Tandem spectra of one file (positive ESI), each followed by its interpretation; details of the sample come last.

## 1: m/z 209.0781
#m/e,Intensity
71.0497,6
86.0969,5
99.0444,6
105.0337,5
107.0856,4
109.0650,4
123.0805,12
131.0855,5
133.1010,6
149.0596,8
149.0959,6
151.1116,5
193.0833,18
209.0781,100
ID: Low-mass fragments fit 123.0805 C8H11O+, 107.0856 C8H11+, 99.0444 C5H7O2+. Retention 146 s.

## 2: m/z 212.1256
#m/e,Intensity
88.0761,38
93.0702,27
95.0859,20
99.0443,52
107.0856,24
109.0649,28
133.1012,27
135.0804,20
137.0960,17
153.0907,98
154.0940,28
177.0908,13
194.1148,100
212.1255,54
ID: Precursor loses H2O to 194.1148. Low-mass fragments fit 88.0761 C4H10NO+. Tentative formulas, best first: C9H19NNaO3+ 0.13. Retention 152 s.

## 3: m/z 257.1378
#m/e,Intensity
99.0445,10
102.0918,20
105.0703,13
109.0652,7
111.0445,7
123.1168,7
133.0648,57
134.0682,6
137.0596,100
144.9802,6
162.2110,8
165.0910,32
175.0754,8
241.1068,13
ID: Tentatively 2-[4-(3-Hydroxypropyl)-2-methoxyphenoxy]-1,3-propanediol, COc1cc(CCCO)ccc1OC(CO)CO (C13H20O5, [M+H]+). Retention 136 s.
Possible structures for C13H20O5 [M+H]+ (probability): 2-[4-(3-Hydroxypropyl)-2-methoxyphenoxy]-1,3-propanediol, COc1cc(CCCO)ccc1OC(CO)CO, p=61%; something else, p=39%

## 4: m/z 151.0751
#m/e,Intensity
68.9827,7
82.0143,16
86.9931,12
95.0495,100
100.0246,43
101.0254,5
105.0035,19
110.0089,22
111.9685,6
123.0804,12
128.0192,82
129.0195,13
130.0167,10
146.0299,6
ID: Precursor loses CO to 123.0804. Composition C9H11O2+; not identified further. Much of the strong signal is not assigned to this ion. Retention 136 s.

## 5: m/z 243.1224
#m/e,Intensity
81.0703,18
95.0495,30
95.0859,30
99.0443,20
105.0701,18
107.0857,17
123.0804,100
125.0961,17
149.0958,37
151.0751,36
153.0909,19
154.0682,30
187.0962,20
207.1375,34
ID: Precursor loses C6H10O5 to 81.0703. Ion C12H19O5+, likely [M+H]+ of C12H18O5; structure open. Retention 145 s.

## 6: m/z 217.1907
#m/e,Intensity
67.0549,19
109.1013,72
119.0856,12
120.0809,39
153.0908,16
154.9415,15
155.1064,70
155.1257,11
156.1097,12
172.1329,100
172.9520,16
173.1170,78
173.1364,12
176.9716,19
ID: Precursor loses C2H7N to 172.1329. Best ion formula, uncertain: C11H25N2O2+. This ion alone may not settle the call. Much of the strong signal is not assigned to this ion. Retention 153 s.

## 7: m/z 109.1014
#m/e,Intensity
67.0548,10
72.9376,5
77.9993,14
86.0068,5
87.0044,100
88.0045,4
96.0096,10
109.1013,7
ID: Composition C8H13+; not identified further. This scan alone may not settle the call. Much of the strong signal is not assigned to this ion. Retention 153 s.

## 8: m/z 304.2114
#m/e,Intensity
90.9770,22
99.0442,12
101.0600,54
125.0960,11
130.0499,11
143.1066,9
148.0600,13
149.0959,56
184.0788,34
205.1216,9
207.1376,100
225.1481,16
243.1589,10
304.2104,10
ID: Main product ions: 207.1376 C13H19O2+, 149.0959 C10H13O+, 101.0600 C5H9O2+. Best ion formula, uncertain: C15H30NO5+. Retention 142 s.

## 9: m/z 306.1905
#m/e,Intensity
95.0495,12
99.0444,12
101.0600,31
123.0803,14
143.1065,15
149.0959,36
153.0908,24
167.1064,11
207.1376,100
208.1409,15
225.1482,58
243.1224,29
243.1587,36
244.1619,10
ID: Ion C14H28NO6+, likely [M+NH4]+ of C14H24O6; structure open. Retention 145 s.

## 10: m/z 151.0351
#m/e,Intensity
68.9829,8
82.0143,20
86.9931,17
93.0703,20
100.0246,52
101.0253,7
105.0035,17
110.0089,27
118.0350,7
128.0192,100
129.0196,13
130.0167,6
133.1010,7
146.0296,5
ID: Reads as magnesium adduct ion (MgC5H7N2O2+). Retention 153 s.

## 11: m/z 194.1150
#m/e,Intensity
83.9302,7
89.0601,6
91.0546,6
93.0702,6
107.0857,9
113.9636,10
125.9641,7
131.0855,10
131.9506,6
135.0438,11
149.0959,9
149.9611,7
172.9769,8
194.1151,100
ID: Composition C9H17NNaO2+; not identified further. This ion alone may not settle the call. Retention 155 s.

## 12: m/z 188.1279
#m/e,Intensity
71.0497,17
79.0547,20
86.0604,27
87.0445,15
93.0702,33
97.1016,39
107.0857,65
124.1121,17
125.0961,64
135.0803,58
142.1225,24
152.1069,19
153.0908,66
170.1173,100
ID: Precursor loses H2O to 170.1173, H2O + NH3 to 153.0908, 2 H2O to 152.1069, CH2O2 to 142.1225. Tentatively 9-amino-9-oxononanoic acid, NC(=O)CCCCCCCC(=O)O (C9H17NO3, [M+H]+). Likely class: Fatty Acyls. Retention 140 s.
Possible structures for C9H17NO3 [M+H]+ (probability): 9-amino-9-oxononanoic acid, NC(=O)CCCCCCCC(=O)O, p=50%; 8-amino-7-oxononanoic acid, CC(N)C(=O)CCCCCC(=O)O, p=7%; 8-amino-2-methyl-8-oxooctanoic acid, CC(CCCCCC(N)=O)C(=O)O, p=5%; something else, p=38%

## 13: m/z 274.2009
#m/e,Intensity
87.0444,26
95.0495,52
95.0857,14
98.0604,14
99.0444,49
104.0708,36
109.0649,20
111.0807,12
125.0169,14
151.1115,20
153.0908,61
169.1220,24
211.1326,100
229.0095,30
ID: Best ion formula, uncertain: C14H28NO4+. Retention 138 s.

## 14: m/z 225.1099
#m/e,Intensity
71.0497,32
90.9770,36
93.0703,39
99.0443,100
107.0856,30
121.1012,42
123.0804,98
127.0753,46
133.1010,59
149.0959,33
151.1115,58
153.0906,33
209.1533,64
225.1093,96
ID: Low-mass fragments fit 151.1115 C10H15O+, 127.0753 C7H11O2+, 99.0443 C5H7O2+. Retention 151 s.

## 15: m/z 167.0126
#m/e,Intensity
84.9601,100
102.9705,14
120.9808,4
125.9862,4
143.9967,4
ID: Likely inorganic or metal-containing ion. Retention 152 s.

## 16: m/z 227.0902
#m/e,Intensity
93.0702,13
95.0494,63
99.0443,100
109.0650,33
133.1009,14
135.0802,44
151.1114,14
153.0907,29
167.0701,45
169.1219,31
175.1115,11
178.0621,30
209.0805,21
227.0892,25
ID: Precursor loses H2O to 209.0805, C2H4O2 to 167.0701, C2H2O3 to 153.0907, C5H8O4 to 95.0494. Ion C11H15O5+, likely [M+H]+ of C11H14O5; structure open. Retention 133 s.

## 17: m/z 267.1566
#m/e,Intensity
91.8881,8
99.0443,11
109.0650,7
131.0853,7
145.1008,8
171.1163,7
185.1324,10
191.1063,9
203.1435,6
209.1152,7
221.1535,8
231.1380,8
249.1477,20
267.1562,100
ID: Precursor loses H2O to 249.1477. Best ion formula, uncertain: C13H24NaO4+. This scan alone may not settle the call. Retention 154 s.

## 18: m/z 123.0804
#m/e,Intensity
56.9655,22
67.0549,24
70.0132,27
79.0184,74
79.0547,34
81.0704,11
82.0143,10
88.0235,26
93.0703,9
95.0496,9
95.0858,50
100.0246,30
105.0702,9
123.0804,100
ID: Precursor loses H2O to 105.0702, CO to 95.0858, C2H4 to 95.0496, C2H2O to 81.0704. Assigned ions: 95.0858 C7H11+, 79.0547 C6H7+, 79.0184 C5H3O+. Ion C8H11O+, likely [M+H]+ of C8H10O; structure open. Retention 135 s.

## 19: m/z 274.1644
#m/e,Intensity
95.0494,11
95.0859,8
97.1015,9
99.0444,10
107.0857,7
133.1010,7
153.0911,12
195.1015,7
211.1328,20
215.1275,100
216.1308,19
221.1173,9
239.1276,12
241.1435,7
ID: Precursor loses H2O + NH3 to 239.1276. Ion C13H24NO5+, likely [M+NH4]+ of C13H20O5; structure open. Retention 154 s.

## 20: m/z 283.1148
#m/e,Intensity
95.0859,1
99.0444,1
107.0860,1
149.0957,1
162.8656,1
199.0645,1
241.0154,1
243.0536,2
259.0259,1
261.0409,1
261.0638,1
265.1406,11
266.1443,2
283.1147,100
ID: Composition C12H20NaO6+; not identified further. This ion alone may not settle the call. Retention 145 s.

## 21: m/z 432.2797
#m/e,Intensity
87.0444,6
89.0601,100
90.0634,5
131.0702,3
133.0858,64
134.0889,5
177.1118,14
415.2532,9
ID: Likely Nonaethylene glycol, OCCOCCOCCOCCOCCOCCOCCOCCOCCO (C18H38O10, [M+NH4]+). Likely class: Organooxygen compounds. Retention 150 s.
Possible structures for C18H38O10 [M+NH4]+ (probability): Nonaethylene glycol, OCCOCCOCCOCCOCCOCCOCCOCCOCCO, p=87%; something else, p=13%

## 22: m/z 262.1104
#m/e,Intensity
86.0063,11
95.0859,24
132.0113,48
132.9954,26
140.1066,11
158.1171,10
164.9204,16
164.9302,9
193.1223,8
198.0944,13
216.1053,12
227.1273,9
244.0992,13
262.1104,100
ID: Precursor loses CH2O2 to 216.1053, CH2O2 + H2O to 198.0944. Ion C11H20NO4S+, likely [M+H]+ of C11H19NO4S; structure open. Likely class: Carboxylic acids and derivatives. Retention 141 s.
Possible structures for C11H19NO4S [M+H]+ (probability): O=C(O)CCCCCCC1NC(C(=O)O)CS1 (in silico), p=20%; something else, p=80%

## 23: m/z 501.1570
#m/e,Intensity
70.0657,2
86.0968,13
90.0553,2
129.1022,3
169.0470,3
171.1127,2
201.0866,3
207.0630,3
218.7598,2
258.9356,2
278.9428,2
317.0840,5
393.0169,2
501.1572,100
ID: Low-mass fragments fit 171.1127 C8H15N2O2+, 129.1022 C6H13N2O+, 86.0968 C5H12N+. Often a marker: 86.0968 (leucine or isoleucine immonium); isomers are possible. Retention 134 s.

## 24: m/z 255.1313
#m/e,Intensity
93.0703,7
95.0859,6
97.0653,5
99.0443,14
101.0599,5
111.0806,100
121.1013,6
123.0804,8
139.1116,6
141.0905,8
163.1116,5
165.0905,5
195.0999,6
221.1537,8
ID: Low-mass fragments fit 111.0806 C7H11O+, 99.0443 C5H7O2+, 95.0859 C7H11+. Retention 155 s.

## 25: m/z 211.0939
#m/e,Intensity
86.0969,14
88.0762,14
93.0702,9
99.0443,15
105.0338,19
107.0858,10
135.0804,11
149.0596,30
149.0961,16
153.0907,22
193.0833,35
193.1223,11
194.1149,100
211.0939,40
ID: Precursor loses H2O to 193.0833. Low-mass fragments fit 99.0443 C5H7O2+. Retention 147 s.

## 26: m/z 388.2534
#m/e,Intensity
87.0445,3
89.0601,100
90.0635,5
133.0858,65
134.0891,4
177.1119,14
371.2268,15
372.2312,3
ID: Precursor loses NH3 to 371.2268. Main product ions: 133.0858 C6H13O3+, 89.0601 C4H9O2+. Likely Octaethylene glycol, OCCOCCOCCOCCOCCOCCOCCOCCO (C16H34O9, [M+NH4]+). Likely class: Organooxygen compounds. Retention 144 s.
Possible structures for C16H34O9 [M+NH4]+ (probability): Octaethylene glycol, OCCOCCOCCOCCOCCOCCOCCOCCO, p=89%; something else, p=11%

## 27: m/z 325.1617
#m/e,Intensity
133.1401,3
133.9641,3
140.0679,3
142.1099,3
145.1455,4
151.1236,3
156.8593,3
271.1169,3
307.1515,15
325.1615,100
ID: Precursor loses H2O to 307.1515. Best ion formula, uncertain: C15H26NaO6+. This scan alone may not settle the call. Retention 140 s.

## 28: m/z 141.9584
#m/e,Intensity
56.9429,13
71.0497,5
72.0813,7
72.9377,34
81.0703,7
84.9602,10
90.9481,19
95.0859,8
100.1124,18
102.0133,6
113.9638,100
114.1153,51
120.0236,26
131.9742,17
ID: Likely inorganic or metal-containing ion. Retention 146 s.

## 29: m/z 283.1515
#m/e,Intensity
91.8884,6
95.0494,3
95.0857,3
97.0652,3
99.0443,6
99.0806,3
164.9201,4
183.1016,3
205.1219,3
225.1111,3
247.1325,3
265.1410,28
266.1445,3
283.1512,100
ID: Precursor loses H2O to 265.1410. Ion C13H24NaO5+, likely [M+Na]+ of C13H24O5; structure open. This scan alone may not settle the call. Retention 151 s.

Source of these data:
Sample origin: Homo sapiens
Acquired on: Q Exactive
Study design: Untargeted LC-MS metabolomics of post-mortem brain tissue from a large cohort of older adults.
Material: brain tissue
Dataset: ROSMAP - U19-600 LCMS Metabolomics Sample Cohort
Tags: brain
MassIVE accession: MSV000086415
